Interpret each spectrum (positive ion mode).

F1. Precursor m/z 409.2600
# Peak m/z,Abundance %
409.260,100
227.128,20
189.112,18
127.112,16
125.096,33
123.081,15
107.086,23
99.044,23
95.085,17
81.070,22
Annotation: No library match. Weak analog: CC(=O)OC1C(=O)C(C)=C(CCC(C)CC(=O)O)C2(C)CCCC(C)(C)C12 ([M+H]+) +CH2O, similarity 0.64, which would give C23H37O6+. Formula candidates: C23H37O6+ (score 0.66, explains 100%); C24H33N4O2+ (score 0.29, explains 90%). If right, neutral C23H36O6, [M+H]+. Under C23H37O6+: main product ions: 227.128 C12H19O4+, 189.112 C9H17O4+, 127.112 C8H15O+, 107.086 C8H11+, 99.044 C5H7O2+, 95.085 C7H11+, 81.070 C6H9+. Elutes at 4.4 min.

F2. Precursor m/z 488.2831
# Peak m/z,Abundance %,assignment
453.248,26,C24H37O8+ loss of H2O + NH3
283.154,20,C15H23O5+
245.138,70,C12H21O5+
227.128,100,C12H19O4+
189.112,30,C9H17O4+
163.112,25,C11H15O+
135.117,14,C10H15+
125.096,30,
107.086,11,C8H11+
97.101,14,C7H13+
Annotation: Best ion formula, uncertain: C24H42NO9+. This ion alone may not settle the call. (p = 0.73). Elutes at 4.4 min.

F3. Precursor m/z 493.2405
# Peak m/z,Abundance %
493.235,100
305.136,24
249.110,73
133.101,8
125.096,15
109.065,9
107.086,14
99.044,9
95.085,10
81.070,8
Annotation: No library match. Formula candidates: C24H38NaO9+ (score 0.15, explains 100%). Fragments with one fitting formula: 107.086 C8H11+, 95.085 C7H11+, 81.070 C6H9+. Elutes at 4.4 min.

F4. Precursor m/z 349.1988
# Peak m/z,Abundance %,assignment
349.199,100,C18H30NaO5+ precursor
331.189,7,C18H28NaO4+ loss of H2O
133.101,7,
127.111,8,C8H15O+
125.096,11,
121.101,7,
107.086,13,C8H11+
95.086,9,C7H11+
93.070,8,C7H9+
81.070,9,C6H9+
Annotation: Likely formula C18H30O5 ([M+Na]+, ion C18H30NaO5+). A better scan would help confirm this. (p = 0.70). Elutes at 4.4 min.

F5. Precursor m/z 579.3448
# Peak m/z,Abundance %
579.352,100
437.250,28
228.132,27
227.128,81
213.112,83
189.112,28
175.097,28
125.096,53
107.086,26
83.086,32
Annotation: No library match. No confident formula. Fragments with one fitting formula: 107.086 C8H11+, 83.086 C6H11+. Elutes at 4.4 min.

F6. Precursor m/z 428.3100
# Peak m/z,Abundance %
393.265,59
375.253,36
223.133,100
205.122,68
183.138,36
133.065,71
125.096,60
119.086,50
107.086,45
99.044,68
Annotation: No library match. No confident formula. Fragments with one fitting formula: 119.086 C9H11+, 107.086 C8H11+. Elutes at 4.4 min.

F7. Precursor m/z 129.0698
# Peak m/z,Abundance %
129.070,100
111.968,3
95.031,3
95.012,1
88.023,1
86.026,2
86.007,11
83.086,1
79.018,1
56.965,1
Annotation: Best ion formula, uncertain: C10H9+. Elutes at 4.4 min.

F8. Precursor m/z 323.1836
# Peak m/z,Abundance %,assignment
323.183,100,C18H27O5+ precursor
305.211,18,
305.174,14,C18H25O4+ loss of H2O
287.200,13,
259.205,13,
165.090,69,
153.091,13,C9H13O2+
109.101,13,C8H13+
95.086,16,C7H11+
93.070,14,C7H9+
Annotation: Best ion formula, uncertain: C18H27O5+. This ion alone may not settle the call. (p = 0.81). Elutes at 4.4 min.

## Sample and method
Organism or sample type: Homo sapiens
Instrument: Q Exactive
This injection: material: arm skin; method: C18 positive ESI, Q Exactive; clinical group: healthy; extract: ethanol-water (9:1)
Project: Amerindians UrbanizationGradient
